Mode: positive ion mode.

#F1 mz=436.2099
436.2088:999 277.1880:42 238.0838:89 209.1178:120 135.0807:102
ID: Ion formula probably C24H31NNaO5+. Another ion of the same compound would help confirm this. Confidence 0.84. Retention time: 3.3 min.
Peaks:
- 135.0807 C9H11O+
- 209.1178 C12H17O3+
- 238.0838 C13H13NNaO2+
- 436.2088 C24H31NNaO5+ (precursor)

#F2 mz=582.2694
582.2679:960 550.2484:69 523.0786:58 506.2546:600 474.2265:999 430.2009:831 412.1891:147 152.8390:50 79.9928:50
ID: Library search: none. Ranked ion formulas (unconfirmed): C32H40NO9+ (76% of fragment height); C27H45NNaO9S+ (82% of fragment height). Assuming C32H40NO9+: assigned ions: 506.2546 C30H36NO6+, 474.2265 C29H32NO5+, 430.2009 C27H28NO4+. Retention time: 3.3 min.

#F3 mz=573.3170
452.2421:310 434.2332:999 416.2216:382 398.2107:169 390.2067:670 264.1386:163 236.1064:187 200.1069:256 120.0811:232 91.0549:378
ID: Ion formula probably C31H45N2O8+. Confidence 0.59. Retention time: 3.4 min.
Peaks:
- 91.0549 C7H7+
- 120.0811 C8H10N+
- 200.1069 C13H14NO+
- 236.1064 C16H14NO+
- 264.1386 C18H18NO+
- 398.2107 C24H30O5+•
- 416.2216 C24H32O6+•
- 452.2421 C27H34NO5+

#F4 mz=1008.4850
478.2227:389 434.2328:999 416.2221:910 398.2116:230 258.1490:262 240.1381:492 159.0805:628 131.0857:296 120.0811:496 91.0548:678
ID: Likely Cytochalasine, CC1CC=CC2C3OC3(C)C(C)C3C(Cc4ccccc4)NC(=O)C23OC(=O)OC=CC(C)(O)C1=O or a close isomer (C28H33NO7, [2M+NH4]+). Likely class: Cytochalasans. Another ion of the same compound would help confirm this. Confidence 0.80. Retention time: 3.4 min.
Peaks:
- 91.0548 C7H7+
- 120.0811 C8H10N+
- 131.0857 C10H11+
- 159.0805 C11H11O+
- 240.1381 C16H18NO+
- 258.1490 C16H20NO2+

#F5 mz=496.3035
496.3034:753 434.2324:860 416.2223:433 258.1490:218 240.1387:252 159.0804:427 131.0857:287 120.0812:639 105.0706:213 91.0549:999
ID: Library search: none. Ranked ion formulas (unconfirmed): C23H47NO8P+ (96% of fragment height); C30H42NO5+ (96% of fragment height). If right, neutral C23H46NO8P, [M+H]+. Assuming C23H47NO8P+: assigned ions: 434.2324 C20H37NO7P+, 416.2223 C20H35NO6P+, 258.1490 C16H20NO2+, 240.1387 C16H18NO+, 159.0804 C11H11O+, 131.0857 C10H11+, 120.0812 C8H10N+, 105.0706 C8H9+, 91.0549 C7H7+. Retention time: 3.5 min.

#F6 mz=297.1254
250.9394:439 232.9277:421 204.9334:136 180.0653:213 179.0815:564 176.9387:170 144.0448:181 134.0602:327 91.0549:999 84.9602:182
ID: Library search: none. Formula: undetermined. By mass alone: 91.0549 C7H7+. Often a marker: 91.0549 (benzyl or tropylium); isomers are possible. Retention time: 3.5 min.

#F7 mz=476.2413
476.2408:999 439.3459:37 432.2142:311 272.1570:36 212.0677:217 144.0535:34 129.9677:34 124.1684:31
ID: Ion formula probably C27H35NNaO5+. Another ion of the same compound would help confirm this. Confidence 0.87. Retention time: 3.5 min.
Peaks:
- 212.0677 C11H11NNaO2+
- 272.1570 C21H20+•
- 432.2142 C25H31NNaO4+
- 476.2408 C27H35NNaO5+ (precursor)

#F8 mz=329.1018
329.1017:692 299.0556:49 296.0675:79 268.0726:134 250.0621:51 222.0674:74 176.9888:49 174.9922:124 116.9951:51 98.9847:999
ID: Ion C18H17O6+, likely [M+H]+ of C18H16O6; structure open. Some main peaks are unassigned, so the spectrum may be mixed. Retention time: 3.5 min.

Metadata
Acquired on: Orbitrap
Study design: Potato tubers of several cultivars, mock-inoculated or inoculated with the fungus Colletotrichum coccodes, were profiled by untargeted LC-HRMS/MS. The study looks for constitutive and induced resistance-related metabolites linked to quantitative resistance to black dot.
Run type: pooled QC
Keywords: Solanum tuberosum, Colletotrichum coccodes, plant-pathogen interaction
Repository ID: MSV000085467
